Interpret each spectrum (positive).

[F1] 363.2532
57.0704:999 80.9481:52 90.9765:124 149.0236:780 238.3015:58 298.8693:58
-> Ion C22H35O4+, likely [M+H]+ of C22H34O4; structure open. Class: Benzene and substituted derivatives. Elutes at 12 s.
Chance of each structure for C22H34O4 [M+H]+: Diisoheptyl phthalate, CC(C)CCCCOC(=O)c1ccccc1C(=O)OCCCCC(C)C: 0.23; Diheptyl phthalate, CCCCCCCOC(=O)c1ccccc1C(=O)OCCCCCCC: 0.18; none of these: 0.59
Peak formulas, by exact mass: m/z 57.0704 C4H9+; m/z 149.0236 C8H5O3+

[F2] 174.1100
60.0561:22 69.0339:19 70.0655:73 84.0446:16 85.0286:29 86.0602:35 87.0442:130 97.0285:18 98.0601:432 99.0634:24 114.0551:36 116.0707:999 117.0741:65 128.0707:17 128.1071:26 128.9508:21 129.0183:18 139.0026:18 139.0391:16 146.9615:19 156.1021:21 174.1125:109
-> By mass alone: 116.0707 C5H10NO2+. No confident formula. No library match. Elutes at 20 s.

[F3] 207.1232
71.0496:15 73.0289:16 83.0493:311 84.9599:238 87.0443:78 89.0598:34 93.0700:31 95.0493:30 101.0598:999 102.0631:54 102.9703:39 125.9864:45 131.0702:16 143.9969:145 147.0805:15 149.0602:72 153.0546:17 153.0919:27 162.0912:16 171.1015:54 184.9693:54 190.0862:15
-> Ion C9H19O5+, likely [M+H]+ of C9H18O5; structure open. Elutes at 45 s.
Peak formulas, by exact mass: m/z 83.0493 C5H7O+; m/z 87.0443 C4H7O2+; m/z 101.0598 C5H9O2+; m/z 171.1015 C9H15O3+ (loss of 2 H2O)

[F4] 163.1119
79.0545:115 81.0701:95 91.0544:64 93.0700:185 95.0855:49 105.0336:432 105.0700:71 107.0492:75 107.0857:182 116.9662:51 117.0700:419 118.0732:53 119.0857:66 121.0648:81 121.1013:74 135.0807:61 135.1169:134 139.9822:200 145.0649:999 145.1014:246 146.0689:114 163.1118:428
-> Ion formula C11H15O+; adduct and structure open. Elutes at 162 s.
Peak formulas, by exact mass: m/z 79.0545 C6H7+ (loss of C5H8O); m/z 81.0701 C6H9+ (loss of C5H6O); m/z 91.0544 C7H7+ (loss of C4H8O); m/z 93.0700 C7H9+ (loss of C4H6O); m/z 95.0855 C7H11+ (loss of C4H4O); m/z 105.0336 C7H5O+ (loss of C4H10); m/z 105.0700 C8H9+ (loss of C3H6O); m/z 107.0492 C7H7O+ (loss of C4H8); m/z 107.0857 C8H11+ (loss of C3H4O); m/z 117.0700 C9H9+ (loss of C2H6O); m/z 119.0857 C9H11+ (loss of C2H4O); m/z 121.0648 C8H9O+ (loss of C3H6); m/z 121.1013 C9H13+ (loss of C2H2O); m/z 135.0807 C9H11O+ (loss of C2H4); m/z 135.1169 C10H15+ (loss of CO); m/z 145.1014 C11H13+ (loss of H2O); m/z 163.1118 C11H15O+ precursor

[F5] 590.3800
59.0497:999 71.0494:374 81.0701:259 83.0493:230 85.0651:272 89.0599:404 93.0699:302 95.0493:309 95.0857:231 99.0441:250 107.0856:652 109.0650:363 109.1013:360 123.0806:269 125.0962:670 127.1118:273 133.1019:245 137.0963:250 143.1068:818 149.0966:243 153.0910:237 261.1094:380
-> By mass alone: 149.0966 C10H13O+, 133.1019 C10H13+, 109.1013 C8H13+, 107.0856 C8H11+, 95.0857 C7H11+, 93.0699 C7H9+, 89.0599 C4H9O2+, 81.0701 C6H9+, 59.0497 C3H7O+. Candidate ion formulas, none certain: C30H57NO8P+ 0.21. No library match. Elutes at 175 s.

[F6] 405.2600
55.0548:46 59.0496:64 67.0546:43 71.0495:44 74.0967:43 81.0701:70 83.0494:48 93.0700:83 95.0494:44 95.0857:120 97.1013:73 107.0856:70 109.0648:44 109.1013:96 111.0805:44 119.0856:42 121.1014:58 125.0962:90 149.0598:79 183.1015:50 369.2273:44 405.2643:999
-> Candidate ion formulas, none certain: C19H37N2O7+ 0.53. The first would be C19H36N2O7 as [M+H]+. If C19H37N2O7+: assigned ions: 183.1015 C10H15O3+, 149.0598 C9H9O2+, 125.0962 C8H13O+, 121.1014 C9H13+, 119.0856 C9H11+, 111.0805 C7H11O+, 109.1013 C8H13+, 109.0648 C7H9O+, 107.0856 C8H11+, 97.1013 C7H13+, 95.0857 C7H11+, 95.0494 C6H7O+, 93.0700 C7H9+, 83.0494 C5H7O+, 81.0701 C6H9+, 74.0967 C4H12N+, 71.0495 C4H7O+, 67.0546 C5H7+, 59.0496 C3H7O+, 55.0548 C4H7+. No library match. Elutes at 199 s.

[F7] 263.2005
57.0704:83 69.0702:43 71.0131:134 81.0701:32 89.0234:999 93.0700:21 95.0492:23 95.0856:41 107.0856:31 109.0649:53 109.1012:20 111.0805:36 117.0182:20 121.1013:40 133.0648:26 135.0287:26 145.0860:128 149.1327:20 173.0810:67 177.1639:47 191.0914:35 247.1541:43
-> Best ion formula, uncertain: C17H27O2+. Some main peaks are unassigned, so the spectrum may be mixed. Elutes at 209 s.

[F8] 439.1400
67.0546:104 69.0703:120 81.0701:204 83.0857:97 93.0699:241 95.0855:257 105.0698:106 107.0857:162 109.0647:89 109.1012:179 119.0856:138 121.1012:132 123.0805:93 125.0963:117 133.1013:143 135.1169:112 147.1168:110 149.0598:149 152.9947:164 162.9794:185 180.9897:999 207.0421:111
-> By mass alone: 147.1168 C11H15+, 135.1169 C10H15+, 133.1013 C10H13+, 121.1012 C9H13+, 119.0856 C9H11+, 109.1012 C8H13+, 107.0857 C8H11+, 105.0698 C8H9+, 95.0855 C7H11+, 93.0699 C7H9+, 83.0857 C6H11+, 81.0701 C6H9+, 69.0703 C5H9+, 67.0546 C5H7+. No confident formula. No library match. Elutes at 231 s.

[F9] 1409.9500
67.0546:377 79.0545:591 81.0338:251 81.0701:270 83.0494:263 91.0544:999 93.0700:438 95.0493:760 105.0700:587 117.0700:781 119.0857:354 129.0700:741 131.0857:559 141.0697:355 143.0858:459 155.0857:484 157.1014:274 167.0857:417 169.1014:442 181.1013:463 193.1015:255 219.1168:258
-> By mass alone: 169.1014 C13H13+, 157.1014 C12H13+, 155.0857 C12H11+, 143.0858 C11H11+, 141.0697 C11H9+, 131.0857 C10H11+, 129.0700 C10H9+, 119.0857 C9H11+, 117.0700 C9H9+, 105.0700 C8H9+, 93.0700 C7H9+, 91.0544 C7H7+, 81.0701 C6H9+, 79.0545 C6H7+, 67.0546 C5H7+. No confident formula. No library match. Elutes at 291 s.

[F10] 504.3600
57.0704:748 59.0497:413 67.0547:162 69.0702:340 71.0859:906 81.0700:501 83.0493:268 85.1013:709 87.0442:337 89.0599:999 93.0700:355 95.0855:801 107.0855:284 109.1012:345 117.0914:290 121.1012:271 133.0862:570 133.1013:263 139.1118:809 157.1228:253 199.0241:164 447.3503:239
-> By mass alone: 157.1228 C9H17O2+, 133.1013 C10H13+, 121.1012 C9H13+, 117.0914 C6H13O2+, 109.1012 C8H13+, 107.0855 C8H11+, 95.0855 C7H11+, 93.0700 C7H9+, 89.0599 C4H9O2+, 87.0442 C4H7O2+, 85.1013 C6H13+, 81.0700 C6H9+, 71.0859 C5H11+, 69.0702 C5H9+, 67.0547 C5H7+, 59.0497 C3H7O+, 57.0704 C4H9+. No confident formula. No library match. Elutes at 309 s.

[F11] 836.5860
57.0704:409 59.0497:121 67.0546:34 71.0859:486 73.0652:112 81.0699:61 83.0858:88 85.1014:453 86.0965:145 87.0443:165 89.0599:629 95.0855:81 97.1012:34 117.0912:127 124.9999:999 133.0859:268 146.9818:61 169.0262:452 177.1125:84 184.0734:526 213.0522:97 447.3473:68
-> By mass alone: 95.0855 C7H11+, 89.0599 C4H9O2+, 87.0443 C4H7O2+, 86.0965 C5H12N+, 85.1014 C6H13+, 83.0858 C6H11+, 81.0699 C6H9+, 73.0652 C4H9O+, 71.0859 C5H11+, 59.0497 C3H7O+, 57.0704 C4H9+. No confident formula. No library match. Elutes at 313 s.

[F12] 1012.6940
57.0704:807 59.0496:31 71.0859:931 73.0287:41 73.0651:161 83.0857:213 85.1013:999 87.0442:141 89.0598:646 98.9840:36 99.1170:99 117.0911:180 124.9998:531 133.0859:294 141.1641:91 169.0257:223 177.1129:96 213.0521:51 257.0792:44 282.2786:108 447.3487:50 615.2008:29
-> By mass alone: 141.1641 C10H21+, 99.1170 C7H15+, 89.0598 C4H9O2+, 87.0442 C4H7O2+, 85.1013 C6H13+, 83.0857 C6H11+, 71.0859 C5H11+, 57.0704 C4H9+. No confident formula. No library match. Elutes at 335 s.

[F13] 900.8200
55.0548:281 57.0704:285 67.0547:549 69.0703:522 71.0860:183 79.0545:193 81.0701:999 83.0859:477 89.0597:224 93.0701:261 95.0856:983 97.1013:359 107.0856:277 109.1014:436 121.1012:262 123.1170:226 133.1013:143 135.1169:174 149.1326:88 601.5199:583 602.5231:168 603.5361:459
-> By mass alone: 149.1326 C11H17+, 135.1169 C10H15+, 133.1013 C10H13+, 123.1170 C9H15+, 121.1012 C9H13+, 109.1014 C8H13+, 107.0856 C8H11+, 97.1013 C7H13+, 95.0856 C7H11+, 93.0701 C7H9+, 89.0597 C4H9O2+, 83.0859 C6H11+, 81.0701 C6H9+, 79.0545 C6H7+, 71.0860 C5H11+, 69.0703 C5H9+, 67.0547 C5H7+, 57.0704 C4H9+, 55.0548 C4H7+. No confident formula. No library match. Elutes at 344 s.

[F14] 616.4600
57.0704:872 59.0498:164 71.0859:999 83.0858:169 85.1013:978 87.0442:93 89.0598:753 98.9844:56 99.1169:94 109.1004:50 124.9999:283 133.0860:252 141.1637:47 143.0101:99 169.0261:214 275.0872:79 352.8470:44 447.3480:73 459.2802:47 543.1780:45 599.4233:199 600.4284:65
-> Ion C30H67NO9P+, likely [M+NH4]+ of C30H63O9P; structure open. Elutes at 363 s.
Peak formulas, by exact mass: m/z 57.0704 C4H9+; m/z 59.0498 C3H7O+; m/z 71.0859 C5H11+; m/z 83.0858 C6H11+; m/z 85.1013 C6H13+; m/z 87.0442 C4H7O2+; m/z 89.0598 C4H9O2+; m/z 98.9844 H4O4P+; m/z 99.1169 C7H15+; m/z 109.1004 C8H13+; m/z 124.9999 C2H6O4P+; m/z 133.0860 C6H13O3+; m/z 141.1637 C10H21+; m/z 143.0101 C2H8O5P+; m/z 169.0261 C4H10O5P+

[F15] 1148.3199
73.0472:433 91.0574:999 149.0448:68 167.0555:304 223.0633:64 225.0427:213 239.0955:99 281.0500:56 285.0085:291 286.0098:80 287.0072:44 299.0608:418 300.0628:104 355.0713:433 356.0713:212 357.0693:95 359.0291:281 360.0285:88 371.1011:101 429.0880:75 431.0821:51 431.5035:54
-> Reads as siloxane background ion. Elutes at 374 s.

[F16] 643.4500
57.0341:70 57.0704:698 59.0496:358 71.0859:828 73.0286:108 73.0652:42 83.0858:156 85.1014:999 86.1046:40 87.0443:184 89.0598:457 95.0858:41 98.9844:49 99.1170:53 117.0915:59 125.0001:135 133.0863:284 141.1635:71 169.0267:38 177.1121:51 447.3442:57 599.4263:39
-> Best ion formula, uncertain: C32H68O10P+. Elutes at 376 s.
Chance of each structure for C32H67O10P [M+H]+: bis[2-[2-(2-decoxyethoxy)ethoxy]ethyl] hydrogen phosphate, CCCCCCCCCCOCCOCCOCCOP(=O)(O)OCCOCCOCCOCCCCCCCCCC: 0.44; none of these: 0.56
Peak formulas, by exact mass: m/z 57.0341 C3H5O+; m/z 57.0704 C4H9+; m/z 59.0496 C3H7O+; m/z 71.0859 C5H11+; m/z 73.0286 C3H5O2+; m/z 73.0652 C4H9O+; m/z 83.0858 C6H11+; m/z 85.1014 C6H13+; m/z 87.0443 C4H7O2+; m/z 89.0598 C4H9O2+; m/z 95.0858 C7H11+; m/z 98.9844 H4O4P+; m/z 99.1170 C7H15+; m/z 117.0915 C6H13O2+; m/z 125.0001 C2H6O4P+; m/z 133.0863 C6H13O3+; m/z 141.1635 C10H21+; m/z 177.1121 C8H17O4+

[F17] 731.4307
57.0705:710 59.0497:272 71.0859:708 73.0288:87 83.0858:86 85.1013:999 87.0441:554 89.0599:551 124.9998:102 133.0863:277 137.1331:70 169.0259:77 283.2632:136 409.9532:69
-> By mass alone: 137.1331 C10H17+, 89.0599 C4H9O2+, 87.0441 C4H7O2+, 85.1013 C6H13+, 83.0858 C6H11+, 73.0288 C3H5O2+, 71.0859 C5H11+, 59.0497 C3H7O+, 57.0705 C4H9+. No confident formula. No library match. Elutes at 384 s.

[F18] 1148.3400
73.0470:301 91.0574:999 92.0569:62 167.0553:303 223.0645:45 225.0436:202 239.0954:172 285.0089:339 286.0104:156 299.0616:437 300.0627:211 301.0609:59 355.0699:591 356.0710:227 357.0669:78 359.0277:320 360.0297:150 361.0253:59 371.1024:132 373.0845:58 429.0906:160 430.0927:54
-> Reads as siloxane background ion. Elutes at 387 s.

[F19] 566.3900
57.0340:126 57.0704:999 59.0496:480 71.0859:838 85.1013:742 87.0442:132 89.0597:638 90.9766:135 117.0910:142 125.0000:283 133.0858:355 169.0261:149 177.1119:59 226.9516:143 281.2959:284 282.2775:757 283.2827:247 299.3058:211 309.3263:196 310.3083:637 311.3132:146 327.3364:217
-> Best ion formula, uncertain: C28H56NO10+. Elutes at 389 s.
Peak formulas, by exact mass: m/z 57.0340 C3H5O+; m/z 57.0704 C4H9+; m/z 59.0496 C3H7O+; m/z 71.0859 C5H11+; m/z 85.1013 C6H13+; m/z 87.0442 C4H7O2+; m/z 89.0597 C4H9O2+; m/z 117.0910 C6H13O2+; m/z 133.0858 C6H13O3+; m/z 177.1119 C8H17O4+; m/z 282.2775 C18H36NO+

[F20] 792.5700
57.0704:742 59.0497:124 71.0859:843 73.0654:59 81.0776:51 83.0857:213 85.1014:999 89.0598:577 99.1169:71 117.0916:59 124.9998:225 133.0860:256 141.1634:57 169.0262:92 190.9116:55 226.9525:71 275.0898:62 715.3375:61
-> Tentatively CCCCCCCCCCOCCOCCOCCOCCOCCOCCOCCOCCOCCOCCOCCOCCOCCOCCO or a related isomer (C38H78O15, [M+NH4]+). Elutes at 404 s.
Chance of each structure for C38H78O15 [M+NH4]+: CCCCCCCCCCOCCOCCOCCOCCOCCOCCOCCOCCOCCOCCOCCOCCOCCOCCO: 0.66; none of these: 0.34
Peak formulas, by exact mass: m/z 57.0704 C4H9+; m/z 59.0497 C3H7O+; m/z 71.0859 C5H11+; m/z 73.0654 C4H9O+; m/z 83.0857 C6H11+; m/z 85.1014 C6H13+; m/z 89.0598 C4H9O2+; m/z 99.1169 C7H15+; m/z 117.0916 C6H13O2+; m/z 133.0860 C6H13O3+; m/z 141.1634 C10H21+

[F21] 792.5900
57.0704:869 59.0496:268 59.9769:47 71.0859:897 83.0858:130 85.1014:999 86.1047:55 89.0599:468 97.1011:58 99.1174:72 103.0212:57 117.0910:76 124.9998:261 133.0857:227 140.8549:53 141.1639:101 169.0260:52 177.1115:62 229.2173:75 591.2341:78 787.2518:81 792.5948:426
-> Ion C44H83NNaO9+, likely [M+Na]+ of C44H83NO9; structure open. This scan alone may not settle the call. Elutes at 406 s.
Peak formulas, by exact mass: m/z 57.0704 C4H9+; m/z 59.0496 C3H7O+; m/z 71.0859 C5H11+; m/z 83.0858 C6H11+; m/z 85.1014 C6H13+; m/z 97.1011 C7H13+; m/z 99.1174 C7H15+; m/z 117.0910 C6H13O2+; m/z 141.1639 C10H21+; m/z 229.2173 C14H29O2+; m/z 792.5948 C44H83NNaO9+ precursor

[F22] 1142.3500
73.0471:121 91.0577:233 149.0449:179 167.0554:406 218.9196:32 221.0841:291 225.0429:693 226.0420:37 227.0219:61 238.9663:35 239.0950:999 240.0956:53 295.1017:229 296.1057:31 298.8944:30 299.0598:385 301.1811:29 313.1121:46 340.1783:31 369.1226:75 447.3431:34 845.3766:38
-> Reads as siloxane background ion. Elutes at 428 s.

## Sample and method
Acquired on: Q Exactive
Run details: run type: medium control; method: C18 reverse phase, positive ESI, Q Exactive; extract: ethanol-water (9:1)
